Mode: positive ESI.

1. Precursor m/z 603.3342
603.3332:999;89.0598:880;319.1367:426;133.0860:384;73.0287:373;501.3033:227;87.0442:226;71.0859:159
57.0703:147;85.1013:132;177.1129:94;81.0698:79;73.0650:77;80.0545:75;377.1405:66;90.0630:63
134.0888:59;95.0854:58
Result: By mass alone: 95.0854 C7H11+, 89.0598 C4H9O2+, 87.0442 C4H7O2+, 85.1013 C6H13+, 81.0698 C6H9+, 73.0650 C4H9O+, 73.0287 C3H5O2+, 71.0859 C5H11+, 57.0703 C4H9+. Formula candidates: C34H51O7S+, score 0.50; C28H52NaO12+, score 0.12. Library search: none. Retention time: 6.8 min.

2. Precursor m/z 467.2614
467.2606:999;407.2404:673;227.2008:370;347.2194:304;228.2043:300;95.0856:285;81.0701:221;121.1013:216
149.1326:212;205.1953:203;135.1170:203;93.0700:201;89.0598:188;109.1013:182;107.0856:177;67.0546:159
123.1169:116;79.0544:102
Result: Ion C23H40NaO8+, likely [M+Na]+ of C23H40O8; structure open. This scan alone may not settle the call. Confidence 0.71. Retention time: 6.9 min.
Peak formulas, by exact mass: m/z 67.0546 C5H7+; m/z 79.0544 C6H7+; m/z 81.0701 C6H9+; m/z 89.0598 C4H9O2+; m/z 93.0700 C7H9+; m/z 95.0856 C7H11+; m/z 107.0856 C8H11+; m/z 109.1013 C8H13+; m/z 121.1013 C9H13+; m/z 123.1169 C9H15+; m/z 135.1170 C10H15+; m/z 149.1326 C11H17+; m/z 205.1953 C15H25+; m/z 227.2008 C14H27O2+; m/z 347.2194 C19H32NaO4+ (loss of C4H8O4); m/z 407.2404 C21H36NaO6+ (loss of C2H4O2); m/z 467.2606 C23H40NaO8+ precursor

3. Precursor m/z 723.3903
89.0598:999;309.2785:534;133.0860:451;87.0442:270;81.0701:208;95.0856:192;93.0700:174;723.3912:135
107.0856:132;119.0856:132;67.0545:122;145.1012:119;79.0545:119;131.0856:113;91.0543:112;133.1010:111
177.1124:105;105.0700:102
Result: By mass alone: 145.1012 C11H13+, 131.0856 C10H11+, 119.0856 C9H11+, 107.0856 C8H11+, 105.0700 C8H9+, 95.0856 C7H11+, 93.0700 C7H9+, 91.0543 C7H7+, 89.0598 C4H9O2+, 87.0442 C4H7O2+, 81.0701 C6H9+, 79.0545 C6H7+, 67.0545 C5H7+. Formula candidates: C33H59N2O15+, score 0.18. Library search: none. Retention time: 6.9 min.

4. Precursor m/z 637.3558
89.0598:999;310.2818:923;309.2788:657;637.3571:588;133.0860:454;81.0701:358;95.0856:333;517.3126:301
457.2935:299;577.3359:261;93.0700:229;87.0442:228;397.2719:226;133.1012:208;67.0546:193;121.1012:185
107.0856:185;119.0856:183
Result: Neutral losses: C2H4O2 to 577.3359, C6H12O6 to 457.2935. By mass alone: 121.1012 C9H13+, 119.0856 C9H11+, 107.0856 C8H11+, 95.0856 C7H11+, 93.0700 C7H9+, 89.0598 C4H9O2+, 87.0442 C4H7O2+, 81.0701 C6H9+, 67.0546 C5H7+. Formula: undetermined. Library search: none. Retention time: 7.0 min.

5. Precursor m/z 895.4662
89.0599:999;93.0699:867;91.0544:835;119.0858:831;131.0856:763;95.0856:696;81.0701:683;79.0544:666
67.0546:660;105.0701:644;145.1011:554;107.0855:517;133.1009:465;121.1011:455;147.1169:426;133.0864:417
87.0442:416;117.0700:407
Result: By mass alone: 147.1169 C11H15+, 145.1011 C11H13+, 131.0856 C10H11+, 121.1011 C9H13+, 119.0858 C9H11+, 117.0700 C9H9+, 107.0855 C8H11+, 105.0701 C8H9+, 95.0856 C7H11+, 93.0699 C7H9+, 91.0544 C7H7+, 89.0599 C4H9O2+, 87.0442 C4H7O2+, 81.0701 C6H9+, 79.0544 C6H7+, 67.0546 C5H7+. Formula: undetermined. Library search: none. Retention time: 7.0 min.

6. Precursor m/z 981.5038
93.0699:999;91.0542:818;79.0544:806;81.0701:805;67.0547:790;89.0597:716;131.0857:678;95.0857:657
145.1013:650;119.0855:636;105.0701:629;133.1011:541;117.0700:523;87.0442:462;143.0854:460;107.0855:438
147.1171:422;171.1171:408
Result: By mass alone: 171.1171 C13H15+, 147.1171 C11H15+, 145.1013 C11H13+, 143.0854 C11H11+, 131.0857 C10H11+, 119.0855 C9H11+, 117.0700 C9H9+, 107.0855 C8H11+, 105.0701 C8H9+, 95.0857 C7H11+, 93.0699 C7H9+, 91.0542 C7H7+, 89.0597 C4H9O2+, 87.0442 C4H7O2+, 81.0701 C6H9+, 79.0544 C6H7+, 67.0547 C5H7+. Formula: undetermined. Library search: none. Retention time: 7.1 min.

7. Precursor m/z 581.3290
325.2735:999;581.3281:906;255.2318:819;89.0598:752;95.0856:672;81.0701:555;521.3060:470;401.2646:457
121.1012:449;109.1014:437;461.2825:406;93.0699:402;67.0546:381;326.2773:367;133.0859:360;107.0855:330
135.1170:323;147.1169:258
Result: By mass alone: 147.1169 C11H15+, 135.1170 C10H15+, 121.1012 C9H13+, 109.1014 C8H13+, 107.0855 C8H11+, 95.0856 C7H11+, 93.0699 C7H9+, 89.0598 C4H9O2+, 81.0701 C6H9+, 67.0546 C5H7+. Formula candidates: C26H49N2O12+, score 0.10. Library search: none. Retention time: 7.2 min.

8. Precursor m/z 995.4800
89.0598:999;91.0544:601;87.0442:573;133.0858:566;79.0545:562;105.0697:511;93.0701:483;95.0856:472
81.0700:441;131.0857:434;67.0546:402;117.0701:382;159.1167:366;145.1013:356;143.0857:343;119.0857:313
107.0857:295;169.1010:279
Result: By mass alone: 169.1010 C13H13+, 159.1167 C12H15+, 145.1013 C11H13+, 143.0857 C11H11+, 131.0857 C10H11+, 119.0857 C9H11+, 117.0701 C9H9+, 107.0857 C8H11+, 105.0697 C8H9+, 95.0856 C7H11+, 93.0701 C7H9+, 91.0544 C7H7+, 89.0598 C4H9O2+, 87.0442 C4H7O2+, 81.0700 C6H9+, 79.0545 C6H7+, 67.0546 C5H7+. Formula: undetermined. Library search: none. Retention time: 7.2 min.

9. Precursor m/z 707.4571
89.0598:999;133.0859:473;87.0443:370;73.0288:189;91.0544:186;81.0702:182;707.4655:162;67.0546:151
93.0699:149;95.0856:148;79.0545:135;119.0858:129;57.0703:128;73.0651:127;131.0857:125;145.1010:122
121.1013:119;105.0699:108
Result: Tentative composition C34H68NaO13+. This ion alone may not settle the call. Confidence 0.63. Retention time: 7.2 min.
Peak formulas, by exact mass: m/z 57.0703 C4H9+; m/z 67.0546 C5H7+; m/z 73.0288 C3H5O2+; m/z 73.0651 C4H9O+; m/z 79.0545 C6H7+; m/z 81.0702 C6H9+; m/z 87.0443 C4H7O2+; m/z 89.0598 C4H9O2+; m/z 91.0544 C7H7+; m/z 93.0699 C7H9+; m/z 95.0856 C7H11+; m/z 105.0699 C8H9+; m/z 119.0858 C9H11+; m/z 121.1013 C9H13+; m/z 131.0857 C10H11+; m/z 145.1010 C11H13+

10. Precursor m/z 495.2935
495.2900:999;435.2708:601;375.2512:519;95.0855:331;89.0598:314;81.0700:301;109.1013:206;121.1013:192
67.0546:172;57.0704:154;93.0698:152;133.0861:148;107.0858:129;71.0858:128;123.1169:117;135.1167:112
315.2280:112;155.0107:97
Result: By mass alone: 135.1167 C10H15+, 123.1169 C9H15+, 121.1013 C9H13+, 109.1013 C8H13+, 107.0858 C8H11+, 95.0855 C7H11+, 93.0698 C7H9+, 89.0598 C4H9O2+, 81.0700 C6H9+, 71.0858 C5H11+, 67.0546 C5H7+, 57.0704 C4H9+. Formula candidates: C25H44NaO8+, score 0.11. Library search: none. Retention time: 7.2 min.

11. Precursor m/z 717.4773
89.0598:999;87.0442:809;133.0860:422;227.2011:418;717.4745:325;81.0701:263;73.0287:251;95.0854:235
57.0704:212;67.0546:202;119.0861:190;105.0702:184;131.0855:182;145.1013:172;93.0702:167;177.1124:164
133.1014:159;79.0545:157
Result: Formula candidates: C38H69O12+, score 0.62. Top candidate: [M+H]+ of C38H68O12. Assuming C38H69O12+: fragments: 227.2011 C14H27O2+, 145.1013 C11H13+, 131.0855 C10H11+, 119.0861 C9H11+, 105.0702 C8H9+, 95.0854 C7H11+, 93.0702 C7H9+, 89.0598 C4H9O2+, 87.0442 C4H7O2+, 81.0701 C6H9+, 79.0545 C6H7+, 73.0287 C3H5O2+, 67.0546 C5H7+, 57.0704 C4H9+. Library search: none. Retention time: 7.2 min.

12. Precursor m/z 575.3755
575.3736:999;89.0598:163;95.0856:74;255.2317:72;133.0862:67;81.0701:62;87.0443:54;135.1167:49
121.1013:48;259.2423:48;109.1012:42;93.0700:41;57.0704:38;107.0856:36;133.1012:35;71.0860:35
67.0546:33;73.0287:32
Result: By mass alone: 135.1167 C10H15+, 121.1013 C9H13+, 109.1012 C8H13+, 107.0856 C8H11+, 95.0856 C7H11+, 93.0700 C7H9+, 89.0598 C4H9O2+, 87.0443 C4H7O2+, 81.0701 C6H9+, 73.0287 C3H5O2+, 71.0860 C5H11+, 67.0546 C5H7+, 57.0704 C4H9+. Formula candidates: C30H55O10+, score 0.24. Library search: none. Retention time: 7.3 min.

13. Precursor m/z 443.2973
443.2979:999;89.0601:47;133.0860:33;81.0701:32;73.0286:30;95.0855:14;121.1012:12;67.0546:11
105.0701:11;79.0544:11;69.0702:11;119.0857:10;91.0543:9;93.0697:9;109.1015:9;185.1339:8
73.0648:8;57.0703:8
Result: Ion C22H44NaO7+, likely [M+Na]+ of C22H44O7; structure open. This ion alone may not settle the call. Confidence 0.73. Retention time: 7.4 min.
Peak formulas, by exact mass: m/z 57.0703 C4H9+; m/z 67.0546 C5H7+; m/z 69.0702 C5H9+; m/z 73.0286 C3H5O2+; m/z 73.0648 C4H9O+; m/z 79.0544 C6H7+; m/z 81.0701 C6H9+; m/z 89.0601 C4H9O2+; m/z 91.0543 C7H7+; m/z 93.0697 C7H9+; m/z 95.0855 C7H11+; m/z 105.0701 C8H9+; m/z 109.1015 C8H13+; m/z 119.0857 C9H11+; m/z 121.1012 C9H13+; m/z 443.2979 C22H44NaO7+ precursor

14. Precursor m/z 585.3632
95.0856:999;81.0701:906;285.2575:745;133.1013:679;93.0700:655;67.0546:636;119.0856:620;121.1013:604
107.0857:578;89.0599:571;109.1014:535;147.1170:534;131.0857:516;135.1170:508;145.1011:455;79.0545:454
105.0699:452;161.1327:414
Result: Formula candidates: C31H53O10+, score 0.78. Assuming C31H53O10+: fragment formulas: 285.2575 C21H33+, 161.1327 C12H17+, 147.1170 C11H15+, 145.1011 C11H13+, 135.1170 C10H15+, 131.0857 C10H11+, 121.1013 C9H13+, 119.0856 C9H11+, 109.1014 C8H13+, 107.0857 C8H11+, 105.0699 C8H9+, 95.0856 C7H11+, 93.0700 C7H9+, 89.0599 C4H9O2+, 81.0701 C6H9+, 79.0545 C6H7+, 67.0546 C5H7+. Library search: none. Retention time: 7.4 min.

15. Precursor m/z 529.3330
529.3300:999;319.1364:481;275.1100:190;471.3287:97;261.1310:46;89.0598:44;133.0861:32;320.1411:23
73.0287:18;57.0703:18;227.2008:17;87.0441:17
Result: By mass alone: 89.0598 C4H9O2+. Formula candidates: C26H50NaO9+, score 0.10. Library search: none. Retention time: 7.5 min.

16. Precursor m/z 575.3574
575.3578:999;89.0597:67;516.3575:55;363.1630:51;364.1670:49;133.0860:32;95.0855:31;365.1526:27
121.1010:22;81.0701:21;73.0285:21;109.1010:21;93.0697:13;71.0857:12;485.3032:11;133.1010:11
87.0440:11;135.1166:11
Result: By mass alone: 135.1166 C10H15+, 121.1010 C9H13+, 109.1010 C8H13+, 95.0855 C7H11+, 93.0697 C7H9+, 89.0597 C4H9O2+, 87.0440 C4H7O2+, 81.0701 C6H9+, 73.0285 C3H5O2+, 71.0857 C5H11+. Formula: undetermined. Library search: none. Retention time: 7.5 min.

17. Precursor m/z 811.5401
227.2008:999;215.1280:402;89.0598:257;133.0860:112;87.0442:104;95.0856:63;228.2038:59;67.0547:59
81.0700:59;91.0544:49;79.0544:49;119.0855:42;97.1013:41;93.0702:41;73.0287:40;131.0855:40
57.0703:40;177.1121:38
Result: Tentative composition C41H79O15+. This ion alone may not settle the call. Confidence 0.77. Retention time: 7.5 min.
Peak formulas, by exact mass: m/z 67.0547 C5H7+; m/z 73.0287 C3H5O2+; m/z 79.0544 C6H7+; m/z 81.0700 C6H9+; m/z 87.0442 C4H7O2+; m/z 89.0598 C4H9O2+; m/z 91.0544 C7H7+; m/z 93.0702 C7H9+; m/z 95.0856 C7H11+; m/z 97.1013 C7H13+; m/z 119.0855 C9H11+; m/z 131.0855 C10H11+; m/z 215.1280 C11H19O4+; m/z 227.2008 C14H27O2+

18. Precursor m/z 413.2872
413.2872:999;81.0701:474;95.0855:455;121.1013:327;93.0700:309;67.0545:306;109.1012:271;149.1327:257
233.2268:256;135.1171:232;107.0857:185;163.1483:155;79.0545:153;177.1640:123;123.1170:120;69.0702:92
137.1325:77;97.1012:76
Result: By mass alone: 163.1483 C12H19+, 149.1327 C11H17+, 137.1325 C10H17+, 135.1171 C10H15+, 123.1170 C9H15+, 121.1013 C9H13+, 109.1012 C8H13+, 107.0857 C8H11+, 97.1012 C7H13+, 95.0855 C7H11+, 93.0700 C7H9+, 81.0701 C6H9+, 79.0545 C6H7+, 69.0702 C5H9+, 67.0545 C5H7+. Formula candidates: C27H41OS+, score 0.15. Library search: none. Retention time: 7.5 min.

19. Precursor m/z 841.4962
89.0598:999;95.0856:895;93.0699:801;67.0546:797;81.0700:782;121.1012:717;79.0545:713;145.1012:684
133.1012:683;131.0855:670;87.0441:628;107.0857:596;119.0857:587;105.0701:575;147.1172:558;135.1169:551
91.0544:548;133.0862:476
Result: By mass alone: 147.1172 C11H15+, 145.1012 C11H13+, 135.1169 C10H15+, 131.0855 C10H11+, 121.1012 C9H13+, 119.0857 C9H11+, 107.0857 C8H11+, 105.0701 C8H9+, 95.0856 C7H11+, 93.0699 C7H9+, 91.0544 C7H7+, 89.0598 C4H9O2+, 87.0441 C4H7O2+, 81.0700 C6H9+, 79.0545 C6H7+, 67.0546 C5H7+. Formula: undetermined. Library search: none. Retention time: 7.5 min.

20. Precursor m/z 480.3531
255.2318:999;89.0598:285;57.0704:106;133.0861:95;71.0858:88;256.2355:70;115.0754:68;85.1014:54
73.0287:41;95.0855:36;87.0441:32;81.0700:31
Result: Tentatively CCCCCCCCCCCC(=O)OCCOCCOCCOCCOCCOC(C)=O or a related isomer (C24H46O8, [M+NH4]+). Confidence 0.51. Retention time: 7.6 min.
Peak formulas, by exact mass: m/z 57.0704 C4H9+; m/z 71.0858 C5H11+; m/z 73.0287 C3H5O2+; m/z 85.1014 C6H13+; m/z 89.0598 C4H9O2+; m/z 115.0754 C6H11O2+; m/z 255.2318 C16H31O2+
Possible structures for C24H46O8 [M+NH4]+ (probability): CCCCCCCCCCCC(=O)OCCOCCOCCOCCOCCOC(C)=O 44%; CCCCCCCCCCCC(=O)OCCOCCOCCOCCOCCC(=O)OC 15%; CCCCCCCCCCCCCC(=O)OCCOCCOCCOCCOCC(=O)O (in silico) 3%; not listed 38%

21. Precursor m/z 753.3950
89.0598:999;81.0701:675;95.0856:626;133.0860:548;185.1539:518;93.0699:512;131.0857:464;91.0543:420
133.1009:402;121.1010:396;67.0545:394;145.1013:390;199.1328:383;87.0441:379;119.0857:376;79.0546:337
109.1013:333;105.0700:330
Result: By mass alone: 145.1013 C11H13+, 131.0857 C10H11+, 121.1010 C9H13+, 119.0857 C9H11+, 109.1013 C8H13+, 105.0700 C8H9+, 95.0856 C7H11+, 93.0699 C7H9+, 91.0543 C7H7+, 89.0598 C4H9O2+, 87.0441 C4H7O2+, 81.0701 C6H9+, 79.0546 C6H7+, 67.0545 C5H7+. Formula candidates: C41H57N2O11+, score 0.18. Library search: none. Retention time: 7.6 min.

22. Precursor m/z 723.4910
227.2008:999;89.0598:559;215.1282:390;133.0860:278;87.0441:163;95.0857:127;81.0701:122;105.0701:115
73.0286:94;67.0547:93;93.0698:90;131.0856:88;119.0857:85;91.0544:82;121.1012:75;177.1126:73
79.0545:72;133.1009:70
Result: Tentative composition C37H71O13+. This ion alone may not settle the call. Confidence 0.58. Retention time: 7.6 min.
Peak formulas, by exact mass: m/z 67.0547 C5H7+; m/z 73.0286 C3H5O2+; m/z 79.0545 C6H7+; m/z 81.0701 C6H9+; m/z 87.0441 C4H7O2+; m/z 89.0598 C4H9O2+; m/z 91.0544 C7H7+; m/z 93.0698 C7H9+; m/z 95.0857 C7H11+; m/z 105.0701 C8H9+; m/z 119.0857 C9H11+; m/z 121.1012 C9H13+; m/z 131.0856 C10H11+; m/z 215.1282 C11H19O4+; m/z 227.2008 C14H27O2+

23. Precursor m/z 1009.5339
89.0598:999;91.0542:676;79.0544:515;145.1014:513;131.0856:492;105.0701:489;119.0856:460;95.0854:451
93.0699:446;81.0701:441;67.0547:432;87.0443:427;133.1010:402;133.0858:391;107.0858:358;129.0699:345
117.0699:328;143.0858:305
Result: By mass alone: 145.1014 C11H13+, 143.0858 C11H11+, 131.0856 C10H11+, 129.0699 C10H9+, 119.0856 C9H11+, 117.0699 C9H9+, 107.0858 C8H11+, 105.0701 C8H9+, 95.0854 C7H11+, 93.0699 C7H9+, 91.0542 C7H7+, 89.0598 C4H9O2+, 87.0443 C4H7O2+, 81.0701 C6H9+, 79.0544 C6H7+, 67.0547 C5H7+. Formula: undetermined. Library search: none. Retention time: 7.6 min.

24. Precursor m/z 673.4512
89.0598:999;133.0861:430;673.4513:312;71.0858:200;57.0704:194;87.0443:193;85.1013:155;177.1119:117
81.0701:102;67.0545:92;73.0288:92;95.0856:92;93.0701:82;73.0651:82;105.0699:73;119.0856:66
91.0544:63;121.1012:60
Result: Tentative composition C34H66NaO11+. This ion alone may not settle the call. Confidence 0.61. Retention time: 7.6 min.
Peak formulas, by exact mass: m/z 57.0704 C4H9+; m/z 67.0545 C5H7+; m/z 71.0858 C5H11+; m/z 73.0288 C3H5O2+; m/z 73.0651 C4H9O+; m/z 81.0701 C6H9+; m/z 85.1013 C6H13+; m/z 87.0443 C4H7O2+; m/z 89.0598 C4H9O2+; m/z 91.0544 C7H7+; m/z 93.0701 C7H9+; m/z 95.0856 C7H11+; m/z 105.0699 C8H9+; m/z 119.0856 C9H11+; m/z 121.1012 C9H13+; m/z 673.4513 C34H66NaO11+ precursor

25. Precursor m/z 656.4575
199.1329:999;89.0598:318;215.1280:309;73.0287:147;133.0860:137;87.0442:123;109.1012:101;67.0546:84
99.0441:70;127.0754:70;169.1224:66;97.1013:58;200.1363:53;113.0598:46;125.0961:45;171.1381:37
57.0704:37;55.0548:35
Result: Ion C32H66NO12+, likely [M+NH4]+ of C32H62O12; structure open. Confidence 0.72. Retention time: 7.6 min.
Peak formulas, by exact mass: m/z 67.0546 C5H7+; m/z 73.0287 C3H5O2+; m/z 87.0442 C4H7O2+; m/z 89.0598 C4H9O2+; m/z 97.1013 C7H13+; m/z 99.0441 C5H7O2+; m/z 109.1012 C8H13+; m/z 113.0598 C6H9O2+; m/z 125.0961 C8H13O+; m/z 127.0754 C7H11O2+; m/z 169.1224 C10H17O2+; m/z 199.1329 C11H19O3+; m/z 215.1280 C11H19O4+

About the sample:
Sample origin: Homo sapiens
Instrument: Q Exactive
Swab type: S1
Material: feces
Extract: 90% ethanol
Method: C18 RP-UHPLC Q Exactive positive
Title: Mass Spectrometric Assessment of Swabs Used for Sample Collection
